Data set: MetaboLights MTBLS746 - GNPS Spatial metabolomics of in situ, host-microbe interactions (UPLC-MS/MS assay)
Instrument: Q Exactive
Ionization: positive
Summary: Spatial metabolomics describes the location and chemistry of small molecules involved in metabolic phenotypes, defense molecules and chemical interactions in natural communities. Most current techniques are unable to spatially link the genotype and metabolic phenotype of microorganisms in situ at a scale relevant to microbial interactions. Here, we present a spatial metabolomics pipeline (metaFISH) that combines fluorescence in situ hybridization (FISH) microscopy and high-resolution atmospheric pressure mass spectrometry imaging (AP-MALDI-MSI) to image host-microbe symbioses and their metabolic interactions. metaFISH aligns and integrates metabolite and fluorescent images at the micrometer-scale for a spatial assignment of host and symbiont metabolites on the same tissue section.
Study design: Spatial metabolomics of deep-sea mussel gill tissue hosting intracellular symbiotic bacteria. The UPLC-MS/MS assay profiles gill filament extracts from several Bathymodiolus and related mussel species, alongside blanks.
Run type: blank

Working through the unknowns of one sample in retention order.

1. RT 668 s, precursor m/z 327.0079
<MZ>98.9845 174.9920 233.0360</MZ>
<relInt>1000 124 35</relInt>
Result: Ion formula probably C9H19Cl3O4P+.

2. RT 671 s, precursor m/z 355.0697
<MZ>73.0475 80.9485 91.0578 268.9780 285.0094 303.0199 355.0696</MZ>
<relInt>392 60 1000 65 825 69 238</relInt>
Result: Likely siloxane background ion.

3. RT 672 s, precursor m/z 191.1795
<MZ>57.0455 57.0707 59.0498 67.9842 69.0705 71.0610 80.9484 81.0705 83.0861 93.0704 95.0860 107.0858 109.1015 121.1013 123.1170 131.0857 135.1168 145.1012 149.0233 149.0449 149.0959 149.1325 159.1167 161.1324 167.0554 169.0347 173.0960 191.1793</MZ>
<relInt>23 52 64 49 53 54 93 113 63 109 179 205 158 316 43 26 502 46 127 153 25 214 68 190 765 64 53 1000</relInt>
<assignment>"" "C4H9+" "" "" "C5H9+" "" "" "C6H9+" "C6H11+" "C7H9+ (loss of C7H14)" "C7H11+ (loss of C7H12)" "C8H11+ (loss of C6H12)" "C8H13+ (loss of C6H10)" "C9H13+ (loss of C5H10)" "C9H15+ (loss of C5H8)" "" "C10H15+ (loss of C4H8)" "" "" "" "" "C11H17+ (loss of C3H6)" "" "C12H17+ (loss of C2H6)" "" "" "" "C14H23+ precursor"</assignment>
Result: Composition C14H23+; not identified further.
Structure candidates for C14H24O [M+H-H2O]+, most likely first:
C=C(C)CC1(O)C2(C)CCC(C2)C1(C)C (0.07)
2-methyl-4-(2,6,6-trimethylcyclohexen-1-yl)but-3-en-2-ol, CC1=C(C=CC(C)(C)O)C(C)(C)CCC1 (0.04)
not listed (0.89)

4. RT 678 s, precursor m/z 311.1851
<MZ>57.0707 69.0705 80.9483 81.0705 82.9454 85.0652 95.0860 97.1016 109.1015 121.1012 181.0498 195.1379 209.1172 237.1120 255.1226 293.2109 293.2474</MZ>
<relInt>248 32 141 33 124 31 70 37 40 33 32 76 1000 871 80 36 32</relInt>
<assignment>"C4H9+" "" "" "" "" "" "C7H11+" "" "" "" "" "C12H19O2+" "C12H17O3+" "C13H17O4+ (loss of C4H10O)" "C13H19O5+ (loss of C4H8)" "" ""</assignment>
Result: Ion formula probably C17H27O5+. The call may need more than this one scan.

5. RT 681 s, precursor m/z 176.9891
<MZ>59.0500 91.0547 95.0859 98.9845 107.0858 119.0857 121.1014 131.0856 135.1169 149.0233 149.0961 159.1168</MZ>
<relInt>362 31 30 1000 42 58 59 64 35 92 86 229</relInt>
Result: No confident match or formula.

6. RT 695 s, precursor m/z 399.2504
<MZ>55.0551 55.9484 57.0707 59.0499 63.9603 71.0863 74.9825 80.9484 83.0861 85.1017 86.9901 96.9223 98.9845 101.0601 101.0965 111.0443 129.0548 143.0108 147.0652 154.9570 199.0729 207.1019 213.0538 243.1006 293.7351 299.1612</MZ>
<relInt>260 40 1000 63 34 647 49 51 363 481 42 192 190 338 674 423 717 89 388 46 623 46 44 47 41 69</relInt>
<assignment>"C4H7+" "" "C4H9+ (*CCCC)" "C3H7O+" "" "C5H11+" "" "" "C6H11+" "C6H13+" "" "" "H4O4P+" "C5H9O2+" "C6H13O+ (*CCOCCCC)" "C6H7O2+" "C6H9O3+" "C2H8O5P+" "C6H11O4+" "" "C6H16O5P+" "C12H15O3+" "C6H14O6P+" "C8H20O6P+" "" ""</assignment>
Result: [M+H]+ of C18H39O7P, probably Tri(butoxyethyl)phosphate, CCCCOCCOP(=O)(OCCOCCCC)OCCOCCCC. This scan alone may not settle the call.
Structure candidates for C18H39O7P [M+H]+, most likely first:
Tri(butoxyethyl)phosphate, CCCCOCCOP(=O)(OCCOCCCC)OCCOCCCC (0.85)
not listed (0.15)

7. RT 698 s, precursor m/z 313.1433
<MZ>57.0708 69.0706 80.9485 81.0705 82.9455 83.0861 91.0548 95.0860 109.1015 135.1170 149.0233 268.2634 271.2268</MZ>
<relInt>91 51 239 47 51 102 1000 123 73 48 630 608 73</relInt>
<assignment>"C4H9+" "C5H9+" "" "C6H9+" "" "C6H11+" "C7H7+" "C7H11+" "C8H13+" "C10H15+" "C8H5O3+" "" ""</assignment>
Result: [M+H]+ of C19H20O4; probably Benzyl butyl phthalate, CCCCOC(=O)c1ccccc1C(=O)OCc1ccccc1 or a near isomer. Likely class: Benzene and substituted derivatives.
Structure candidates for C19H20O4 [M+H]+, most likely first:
Benzyl butyl phthalate, CCCCOC(=O)c1ccccc1C(=O)OCc1ccccc1 (0.85)
not listed (0.15)

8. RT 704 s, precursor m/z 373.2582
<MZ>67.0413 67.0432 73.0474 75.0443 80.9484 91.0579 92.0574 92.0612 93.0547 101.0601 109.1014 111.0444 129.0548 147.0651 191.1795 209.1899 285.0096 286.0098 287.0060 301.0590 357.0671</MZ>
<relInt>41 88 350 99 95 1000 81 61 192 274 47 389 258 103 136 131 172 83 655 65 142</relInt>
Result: Low-mass fragments fit 129.0548 C6H9O3+, 111.0444 C6H7O2+, 101.0601 C5H9O2+, 93.0547 C3H9O3+, 75.0443 C3H7O2+.
